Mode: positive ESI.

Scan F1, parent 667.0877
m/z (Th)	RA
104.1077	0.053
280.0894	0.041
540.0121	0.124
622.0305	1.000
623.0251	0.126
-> Precursor loses C2H7N to 622.0305. Small ions: 104.1077 C5H14NO+. Observed at 0.2 min.

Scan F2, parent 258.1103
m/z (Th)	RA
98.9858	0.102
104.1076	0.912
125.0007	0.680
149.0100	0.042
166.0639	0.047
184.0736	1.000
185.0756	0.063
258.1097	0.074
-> Ion formula probably C8H21NO6P+. The call may need more than this one scan. Confidence 0.72. Observed at 0.3 min.
Peaks:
  258.1097 = precursor
  184.0736 = C5H15NO4P+ (loss of C3H6O2)
  125.0007 = C2H6O4P+ (loss of C6H15NO2)
  104.1076 = C5H14NO+ (loss of C3H7O5P)

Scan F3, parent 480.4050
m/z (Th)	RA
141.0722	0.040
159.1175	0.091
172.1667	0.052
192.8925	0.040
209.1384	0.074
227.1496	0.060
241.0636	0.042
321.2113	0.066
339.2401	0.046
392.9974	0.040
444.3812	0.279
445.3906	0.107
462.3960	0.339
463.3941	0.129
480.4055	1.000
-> Ion formula probably C29H54NO4+. Observed at 4.1 min.

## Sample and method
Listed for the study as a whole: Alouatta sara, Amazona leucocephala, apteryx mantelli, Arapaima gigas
Mass spectrometer: maXis
Extract: methanol, 6x diluted
Method: Kinetex Polar C18, qTOF maXis, positive mode
Dataset: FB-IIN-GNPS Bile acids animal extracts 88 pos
